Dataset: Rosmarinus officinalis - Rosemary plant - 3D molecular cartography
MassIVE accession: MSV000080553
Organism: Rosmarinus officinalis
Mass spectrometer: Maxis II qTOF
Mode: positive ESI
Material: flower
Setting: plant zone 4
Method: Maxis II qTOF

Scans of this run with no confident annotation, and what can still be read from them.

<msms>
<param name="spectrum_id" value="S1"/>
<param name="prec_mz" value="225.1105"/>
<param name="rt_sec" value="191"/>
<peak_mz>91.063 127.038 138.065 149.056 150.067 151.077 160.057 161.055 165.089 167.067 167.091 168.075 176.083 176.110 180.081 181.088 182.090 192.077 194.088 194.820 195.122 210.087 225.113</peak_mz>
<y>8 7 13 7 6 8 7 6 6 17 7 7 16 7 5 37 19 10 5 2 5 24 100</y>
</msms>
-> Best ion formula, uncertain: C12H17O4+. This ion alone may not settle the call.

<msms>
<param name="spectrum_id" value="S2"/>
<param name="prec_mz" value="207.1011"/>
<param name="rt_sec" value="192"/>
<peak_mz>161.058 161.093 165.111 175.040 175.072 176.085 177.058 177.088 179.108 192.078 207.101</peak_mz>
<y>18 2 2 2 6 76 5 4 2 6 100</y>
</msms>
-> Composition C12H15O3+; not identified further. A better scan would help confirm this.

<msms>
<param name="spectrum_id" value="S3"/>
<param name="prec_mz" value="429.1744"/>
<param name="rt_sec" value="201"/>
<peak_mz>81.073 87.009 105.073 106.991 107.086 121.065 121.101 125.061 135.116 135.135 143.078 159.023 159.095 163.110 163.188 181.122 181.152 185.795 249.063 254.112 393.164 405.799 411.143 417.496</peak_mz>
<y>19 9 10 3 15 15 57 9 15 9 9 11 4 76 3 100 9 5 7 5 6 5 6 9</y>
<annotation>"" "" "" "" "C8H11+" "C8H9O+" "C9H13+" "C7H9O2+" "C10H15+" "" "" "" "" "" "" "C11H17O2+" "" "" "" "" "" "" "" ""</annotation>
</msms>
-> C20H29O10+; most likely C20H28O10 as [M+H]+. No structure assigned. A better scan would help confirm this. Estimated probability 0.81.

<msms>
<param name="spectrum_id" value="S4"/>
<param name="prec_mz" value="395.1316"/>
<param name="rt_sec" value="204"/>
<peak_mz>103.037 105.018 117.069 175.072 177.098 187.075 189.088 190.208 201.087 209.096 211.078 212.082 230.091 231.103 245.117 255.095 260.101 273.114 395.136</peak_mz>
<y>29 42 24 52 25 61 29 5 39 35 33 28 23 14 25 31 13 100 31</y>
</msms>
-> Small ions: 105.018 C3H5O4+. Formula: undetermined. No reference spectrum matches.

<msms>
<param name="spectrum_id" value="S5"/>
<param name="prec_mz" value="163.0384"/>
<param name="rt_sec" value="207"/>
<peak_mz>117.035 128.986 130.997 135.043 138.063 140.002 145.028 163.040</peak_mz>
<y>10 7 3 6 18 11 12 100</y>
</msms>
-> Composition C9H7O3+; not identified further.

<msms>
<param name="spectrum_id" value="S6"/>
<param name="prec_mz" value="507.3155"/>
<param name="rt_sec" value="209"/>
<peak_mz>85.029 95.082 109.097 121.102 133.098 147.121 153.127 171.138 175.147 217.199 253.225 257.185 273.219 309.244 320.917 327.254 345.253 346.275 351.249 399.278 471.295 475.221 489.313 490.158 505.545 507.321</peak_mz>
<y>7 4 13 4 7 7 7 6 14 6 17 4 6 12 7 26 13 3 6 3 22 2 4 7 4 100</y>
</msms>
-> Losses from the precursor: 2 H2O to 471.295, C6H12O6 to 327.254. Small ions: 121.102 C9H13+, 85.029 C4H5O2+. Formula: undetermined. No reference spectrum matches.

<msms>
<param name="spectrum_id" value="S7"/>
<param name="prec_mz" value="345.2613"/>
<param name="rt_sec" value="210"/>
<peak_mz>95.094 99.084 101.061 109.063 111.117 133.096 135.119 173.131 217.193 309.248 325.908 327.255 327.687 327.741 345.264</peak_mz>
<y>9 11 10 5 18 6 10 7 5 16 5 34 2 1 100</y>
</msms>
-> Small ions: 133.096 C5H13N2O2+, 111.117 C8H15+, 101.061 C5H9O2+. Formula: undetermined. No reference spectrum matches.

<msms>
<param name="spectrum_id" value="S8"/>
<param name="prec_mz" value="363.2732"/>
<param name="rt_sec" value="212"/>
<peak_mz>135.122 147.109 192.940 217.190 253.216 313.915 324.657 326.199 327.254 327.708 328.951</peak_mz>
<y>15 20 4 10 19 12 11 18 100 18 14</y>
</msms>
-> Tentative formulas, best first: C19H39O6+ (31% of fragment height). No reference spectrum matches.

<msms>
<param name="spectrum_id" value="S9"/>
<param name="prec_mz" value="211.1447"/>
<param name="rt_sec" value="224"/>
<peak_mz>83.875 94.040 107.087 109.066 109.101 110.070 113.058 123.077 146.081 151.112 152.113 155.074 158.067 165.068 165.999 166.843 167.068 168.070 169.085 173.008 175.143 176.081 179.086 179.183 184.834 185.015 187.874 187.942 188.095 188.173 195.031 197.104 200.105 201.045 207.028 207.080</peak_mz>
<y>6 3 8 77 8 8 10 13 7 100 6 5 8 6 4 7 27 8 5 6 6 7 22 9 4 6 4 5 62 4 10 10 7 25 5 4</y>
<annotation>"" "" "" "C7H9O+" "C8H13+" "" "C6H9O2+ loss of C5H10N2" "" "" "C10H15O+ loss of CH4N2O" "" "" "" "" "" "" "" "" "" "" "" "" "" "" "" "" "" "" "" "" "" "" "" "" "" ""</annotation>
</msms>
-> Best ion formula, uncertain: C11H19N2O2+. Estimated probability 0.55.

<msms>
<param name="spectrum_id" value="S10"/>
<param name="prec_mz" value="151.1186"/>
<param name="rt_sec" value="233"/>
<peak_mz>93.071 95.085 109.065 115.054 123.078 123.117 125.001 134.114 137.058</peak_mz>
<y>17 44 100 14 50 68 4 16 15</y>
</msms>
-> Formula: undetermined. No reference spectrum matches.

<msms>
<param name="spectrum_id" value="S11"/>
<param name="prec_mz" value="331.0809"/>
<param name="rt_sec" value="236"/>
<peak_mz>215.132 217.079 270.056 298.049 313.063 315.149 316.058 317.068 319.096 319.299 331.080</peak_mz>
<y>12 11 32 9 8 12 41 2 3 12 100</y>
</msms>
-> Composition C17H15O7+; not identified further.

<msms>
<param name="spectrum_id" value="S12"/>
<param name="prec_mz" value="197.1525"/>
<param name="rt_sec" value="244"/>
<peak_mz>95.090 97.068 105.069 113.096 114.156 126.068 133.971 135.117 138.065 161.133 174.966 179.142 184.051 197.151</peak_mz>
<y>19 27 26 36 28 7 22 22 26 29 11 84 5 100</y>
<annotation>"" "" "C8H9+ loss of C4H12O2" "C7H13O+ loss of C5H8O" "" "" "" "C10H15+ loss of C2H6O2" "" "C12H17+ loss of 2 H2O" "" "C12H19O+ loss of H2O" "" "precursor"</annotation>
</msms>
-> C12H21O2+; most likely C12H20O2 as [M+H]+. No structure assigned. Estimated probability 0.84.
Candidates for C12H20O2 [M+H]+, with the chance of each: 6-Dodecen-4-olide, CCCCCC=CCC1CCC(=O)O1, p=0.32; 2,6,6-trimethyl-1-oxaspiro[4.5]decan-10-one, CC1CCC2(O1)C(=O)CCCC2(C)C, p=0.04; trinoreremophil-9-en-7,8-diol, CC1CCCC2=CC(O)C(O)CC21C, p=0.04; none of these, p=0.60

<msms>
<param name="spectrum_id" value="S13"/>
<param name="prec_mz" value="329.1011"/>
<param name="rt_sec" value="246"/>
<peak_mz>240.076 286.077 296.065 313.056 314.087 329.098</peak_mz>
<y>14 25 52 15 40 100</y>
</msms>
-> Best ion formula, uncertain: C18H17O6+. A better scan would help confirm this.

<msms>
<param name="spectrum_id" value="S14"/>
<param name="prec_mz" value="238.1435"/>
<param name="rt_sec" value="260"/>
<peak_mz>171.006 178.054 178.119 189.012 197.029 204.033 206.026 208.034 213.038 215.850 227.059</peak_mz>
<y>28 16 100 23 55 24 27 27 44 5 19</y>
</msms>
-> Composition C13H20NO3+; not identified further. A better scan would help confirm this. Some main peaks are unassigned, so the spectrum may be mixed.

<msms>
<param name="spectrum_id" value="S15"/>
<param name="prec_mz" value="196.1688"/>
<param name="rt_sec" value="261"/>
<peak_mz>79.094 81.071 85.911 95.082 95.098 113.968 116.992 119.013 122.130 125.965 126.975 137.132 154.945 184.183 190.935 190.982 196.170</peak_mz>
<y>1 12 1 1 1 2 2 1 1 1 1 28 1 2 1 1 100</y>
<annotation>"" "C6H9+" "" "" "" "" "" "" "" "" "" "C10H17+ loss of C2H5NO" "" "" "" "" "precursor"</annotation>
</msms>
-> Best ion formula, uncertain: C12H22NO+. A better scan would help confirm this. Estimated probability 0.69.

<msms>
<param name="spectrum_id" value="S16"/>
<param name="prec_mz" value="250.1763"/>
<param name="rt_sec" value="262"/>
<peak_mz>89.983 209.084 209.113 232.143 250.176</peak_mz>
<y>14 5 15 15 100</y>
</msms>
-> Best ion formula, uncertain: C13H25NNaO2+. This ion alone may not settle the call.
